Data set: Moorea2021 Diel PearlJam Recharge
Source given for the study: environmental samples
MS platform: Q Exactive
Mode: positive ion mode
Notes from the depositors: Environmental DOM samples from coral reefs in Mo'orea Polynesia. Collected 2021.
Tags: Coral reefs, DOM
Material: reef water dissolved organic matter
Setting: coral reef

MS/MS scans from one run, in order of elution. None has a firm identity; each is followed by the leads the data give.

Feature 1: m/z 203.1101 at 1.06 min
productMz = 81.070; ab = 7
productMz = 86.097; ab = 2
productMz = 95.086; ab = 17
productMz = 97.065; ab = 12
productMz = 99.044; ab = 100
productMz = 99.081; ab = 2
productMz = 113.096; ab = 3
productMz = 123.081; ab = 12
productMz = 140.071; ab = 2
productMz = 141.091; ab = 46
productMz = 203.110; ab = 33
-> Tentative composition C10H19O2S+. (p = 0.82).
Fragment ions: 203.110 = precursor; 141.091 = C8H13O2+ loss of C2H6S; 123.081 = C8H11O+ loss of C2H8OS; 99.044 = C5H7O2+; 97.065 = C6H9O+; 95.086 = C7H11+; 81.070 = C6H9+

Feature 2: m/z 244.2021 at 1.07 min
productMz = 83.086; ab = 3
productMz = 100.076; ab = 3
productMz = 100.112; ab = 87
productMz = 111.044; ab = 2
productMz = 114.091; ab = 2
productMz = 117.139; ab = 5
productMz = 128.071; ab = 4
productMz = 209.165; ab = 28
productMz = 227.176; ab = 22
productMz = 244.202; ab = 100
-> Tentatively N'-(6-aminohexyl)hexanediamide, NCCCCCCNC(=O)CCCCC(N)=O (C12H25N3O2, [M+H]+). (p = 0.52).
Fragment ions: 244.202 = precursor; 227.176 = C12H23N2O2+ loss of NH3; 209.165 = C12H21N2O+ loss of H2O + NH3; 128.071 = C6H10NO2+; 117.139 = C6H17N2+; 100.112 = C6H14N+
Possible structures for C12H25N3O2 [M+H]+ (probability): N'-(6-aminohexyl)hexanediamide, NCCCCCCNC(=O)CCCCC(N)=O: 52%; other: 48%

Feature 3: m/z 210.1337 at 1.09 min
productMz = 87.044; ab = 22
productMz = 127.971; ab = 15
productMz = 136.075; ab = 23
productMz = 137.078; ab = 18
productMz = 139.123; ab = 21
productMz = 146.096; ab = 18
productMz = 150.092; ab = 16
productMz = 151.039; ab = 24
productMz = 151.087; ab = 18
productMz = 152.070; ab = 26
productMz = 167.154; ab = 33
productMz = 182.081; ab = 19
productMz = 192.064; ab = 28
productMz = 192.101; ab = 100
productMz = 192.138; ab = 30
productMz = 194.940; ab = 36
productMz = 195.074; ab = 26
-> Tentative composition C8H20NO5+. This spectrum alone may not be enough to confirm it.

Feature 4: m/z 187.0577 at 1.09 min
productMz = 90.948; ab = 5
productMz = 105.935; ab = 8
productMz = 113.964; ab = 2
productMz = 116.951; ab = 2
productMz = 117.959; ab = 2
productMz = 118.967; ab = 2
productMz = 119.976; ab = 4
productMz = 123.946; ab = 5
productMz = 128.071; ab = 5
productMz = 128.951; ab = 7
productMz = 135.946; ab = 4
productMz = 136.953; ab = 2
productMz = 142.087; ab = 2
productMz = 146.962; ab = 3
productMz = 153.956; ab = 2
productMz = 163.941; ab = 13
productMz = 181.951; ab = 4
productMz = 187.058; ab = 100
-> Tentative composition C6H12NaO5+. A better scan would help confirm this.

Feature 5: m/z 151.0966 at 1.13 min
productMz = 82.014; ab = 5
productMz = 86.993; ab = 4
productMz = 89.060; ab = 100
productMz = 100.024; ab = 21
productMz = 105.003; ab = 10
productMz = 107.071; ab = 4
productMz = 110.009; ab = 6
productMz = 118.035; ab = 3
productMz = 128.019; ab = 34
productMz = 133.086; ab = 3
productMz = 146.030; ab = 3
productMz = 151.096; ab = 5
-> [M+H]+ of C6H14O4, probably Triethylene glycol, OCCOCCOCCO. (p = 0.80).
Fragment ions: 151.096 = precursor; 89.060 = C4H9O2+ from *CCOCCO
Possible structures for C6H14O4 [M+H]+ (probability): Triethylene glycol, OCCOCCOCCO: 80%; other: 20%

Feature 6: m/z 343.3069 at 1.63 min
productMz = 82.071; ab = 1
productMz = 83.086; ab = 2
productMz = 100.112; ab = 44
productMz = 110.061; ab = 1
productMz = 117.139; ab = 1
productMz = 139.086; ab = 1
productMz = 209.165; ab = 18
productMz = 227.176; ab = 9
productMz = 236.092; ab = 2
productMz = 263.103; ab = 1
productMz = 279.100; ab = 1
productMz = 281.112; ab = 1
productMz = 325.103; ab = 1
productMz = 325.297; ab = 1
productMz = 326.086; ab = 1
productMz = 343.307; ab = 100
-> Tentatively N,N'-bis(6-aminohexyl)hexanediamide, NCCCCCCNC(=O)CCCCC(=O)NCCCCCCN (C18H38N4O2, [M+H]+). (p = 0.58).
Fragment ions: 343.307 = precursor; 227.176 = C12H23N2O2+; 100.112 = C6H14N+
Possible structures for C18H38N4O2 [M+H]+ (probability): N,N'-bis(6-aminohexyl)hexanediamide, NCCCCCCNC(=O)CCCCC(=O)NCCCCCCN: 58%; other: 42%

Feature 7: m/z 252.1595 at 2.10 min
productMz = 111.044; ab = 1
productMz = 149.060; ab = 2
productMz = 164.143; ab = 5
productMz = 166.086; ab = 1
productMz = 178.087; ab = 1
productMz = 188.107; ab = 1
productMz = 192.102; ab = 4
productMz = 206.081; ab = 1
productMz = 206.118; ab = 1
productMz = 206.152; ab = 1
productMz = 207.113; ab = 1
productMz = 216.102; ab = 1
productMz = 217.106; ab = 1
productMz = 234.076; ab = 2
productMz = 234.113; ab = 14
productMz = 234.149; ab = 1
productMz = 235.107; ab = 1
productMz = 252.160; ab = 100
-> Tentative composition C14H22NO3+.

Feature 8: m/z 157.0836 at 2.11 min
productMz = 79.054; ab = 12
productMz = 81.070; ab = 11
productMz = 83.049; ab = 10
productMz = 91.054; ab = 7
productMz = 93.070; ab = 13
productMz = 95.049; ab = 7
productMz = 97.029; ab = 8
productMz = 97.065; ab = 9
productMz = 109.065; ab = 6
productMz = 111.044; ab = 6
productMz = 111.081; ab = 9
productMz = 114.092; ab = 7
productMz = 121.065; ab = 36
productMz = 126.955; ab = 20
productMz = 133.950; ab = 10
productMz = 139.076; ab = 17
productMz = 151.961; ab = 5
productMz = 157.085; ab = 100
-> Low-mass fragments fit 111.044 C6H7O2+, 97.029 C5H5O2+, 83.049 C5H7O+. Formula: undetermined. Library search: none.

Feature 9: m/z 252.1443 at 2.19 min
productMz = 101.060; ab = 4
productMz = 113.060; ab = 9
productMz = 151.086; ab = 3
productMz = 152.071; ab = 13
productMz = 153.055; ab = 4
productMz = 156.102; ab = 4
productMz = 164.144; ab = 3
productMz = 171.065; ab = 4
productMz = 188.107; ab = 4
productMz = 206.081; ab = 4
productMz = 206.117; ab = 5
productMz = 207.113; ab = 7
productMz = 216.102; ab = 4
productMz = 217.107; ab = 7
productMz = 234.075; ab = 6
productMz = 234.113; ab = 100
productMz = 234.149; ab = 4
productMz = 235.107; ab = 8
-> Tentative composition C10H22NO6+. Another ion of the same compound would help confirm this.

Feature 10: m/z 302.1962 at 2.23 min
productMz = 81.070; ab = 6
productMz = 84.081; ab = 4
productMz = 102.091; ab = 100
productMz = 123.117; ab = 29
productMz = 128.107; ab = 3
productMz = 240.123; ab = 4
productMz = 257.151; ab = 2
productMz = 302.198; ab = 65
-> Tentatively CC1(C)CC(OC(=O)CCC(=O)O)CC(C)(C)N1CCO (C15H27NO5, [M+H]+). (p = 0.65).
Fragment ions: 302.198 = precursor; 123.117 = C9H15+; 102.091 = C5H12NO+; 84.081 = C5H10N+; 81.070 = C6H9+
Possible structures for C15H27NO5 [M+H]+ (probability): CC1(C)CC(OC(=O)CCC(=O)O)CC(C)(C)N1CCO: 65%; CC1(C)CC(O)CC(C)(C)N1CCOC(=O)CCC(=O)O: 5%; CCON1C(C)(C)CC(OC(=O)CCC(=O)O)CC1(C)C: 4%; CC(O)N1C(C)(C)CC(OC(=O)CCC(=O)O)CC1(C)C: 3%; other: 23%

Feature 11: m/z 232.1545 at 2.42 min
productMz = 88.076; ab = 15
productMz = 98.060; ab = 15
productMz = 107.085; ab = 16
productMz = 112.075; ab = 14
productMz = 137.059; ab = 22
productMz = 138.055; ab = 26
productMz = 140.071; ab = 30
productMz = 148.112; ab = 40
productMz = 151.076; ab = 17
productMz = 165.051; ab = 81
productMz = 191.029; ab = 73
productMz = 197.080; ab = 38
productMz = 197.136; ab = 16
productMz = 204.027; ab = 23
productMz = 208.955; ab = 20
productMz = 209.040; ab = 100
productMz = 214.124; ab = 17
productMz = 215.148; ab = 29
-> Tentative composition C11H22NO4+. A better scan would help confirm this.

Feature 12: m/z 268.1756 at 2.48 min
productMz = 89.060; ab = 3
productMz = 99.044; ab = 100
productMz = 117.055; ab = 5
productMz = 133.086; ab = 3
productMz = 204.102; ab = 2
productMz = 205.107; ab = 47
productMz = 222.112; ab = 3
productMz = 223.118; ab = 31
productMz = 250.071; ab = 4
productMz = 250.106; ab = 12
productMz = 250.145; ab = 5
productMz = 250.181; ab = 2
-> Tentative composition C11H26NO6+. (p = 0.67).
Fragment ions: 223.118 = C9H19O6+ loss of C2H7N; 205.107 = C9H17O5+ loss of C2H9NO; 117.055 = C5H9O3+; 99.044 = C5H7O2+

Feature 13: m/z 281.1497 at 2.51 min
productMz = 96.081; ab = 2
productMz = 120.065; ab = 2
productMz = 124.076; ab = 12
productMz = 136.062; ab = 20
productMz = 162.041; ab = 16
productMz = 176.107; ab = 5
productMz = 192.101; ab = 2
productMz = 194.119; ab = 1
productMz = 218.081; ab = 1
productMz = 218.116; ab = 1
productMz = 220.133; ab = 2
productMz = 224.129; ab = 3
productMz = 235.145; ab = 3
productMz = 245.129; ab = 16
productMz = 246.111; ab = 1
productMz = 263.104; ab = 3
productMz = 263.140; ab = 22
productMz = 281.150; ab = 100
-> Tentative composition C14H21N2O4+. (p = 0.57).
Fragment ions: 281.150 = precursor; 263.140 = C14H19N2O3+ loss of H2O; 245.129 = C14H17N2O2+ loss of 2 H2O; 235.145 = C13H19N2O2+ loss of CH2O2; 224.129 = C12H18NO3+ loss of C2H3NO; 220.133 = C13H18NO2+ loss of CH3NO2; 218.081 = C12H12NO3+ loss of C2H9NO; 194.119 = C11H16NO2+ loss of C3H5NO2; 192.101 = C11H14NO2+ loss of C3H7NO2; 176.107 = C11H14NO+; 124.076 = C7H10NO+; 120.065 = C4H10NO3+; 96.081 = C6H10N+

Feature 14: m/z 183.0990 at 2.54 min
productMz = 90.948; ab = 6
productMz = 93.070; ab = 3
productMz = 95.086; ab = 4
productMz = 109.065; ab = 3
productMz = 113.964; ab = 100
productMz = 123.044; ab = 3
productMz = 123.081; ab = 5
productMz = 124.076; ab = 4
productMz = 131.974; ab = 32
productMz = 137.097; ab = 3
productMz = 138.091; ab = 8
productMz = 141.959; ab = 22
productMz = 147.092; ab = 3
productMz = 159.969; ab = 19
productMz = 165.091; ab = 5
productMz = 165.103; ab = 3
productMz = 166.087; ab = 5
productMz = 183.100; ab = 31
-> Tentative composition C6H11N6O+. This spectrum alone may not be enough to confirm it. Some main peaks are unassigned, so the spectrum may be mixed.

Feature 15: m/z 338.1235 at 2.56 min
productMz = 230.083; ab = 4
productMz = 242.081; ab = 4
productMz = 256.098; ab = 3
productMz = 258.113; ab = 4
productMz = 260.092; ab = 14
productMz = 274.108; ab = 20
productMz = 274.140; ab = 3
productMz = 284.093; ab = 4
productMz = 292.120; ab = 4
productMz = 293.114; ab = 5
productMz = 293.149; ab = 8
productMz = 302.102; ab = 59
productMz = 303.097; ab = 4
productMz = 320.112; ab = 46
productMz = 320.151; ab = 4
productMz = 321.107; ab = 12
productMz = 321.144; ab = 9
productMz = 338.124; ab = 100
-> Ion C16H20NO7+, likely [M+H]+ of C16H19NO7; structure open. (p = 0.85).
Fragment ions: 338.124 = precursor; 320.112 = C16H18NO6+ loss of H2O; 302.102 = C16H16NO5+ loss of 2 H2O; 284.093 = C16H14NO4+ loss of 3 H2O; 274.108 = C15H16NO4+ loss of CH2O2 + H2O; 260.092 = C14H14NO4+ loss of C2H6O3; 258.113 = C15H16NO3+ loss of CH4O4; 242.081 = C14H12NO3+ loss of C2H8O4
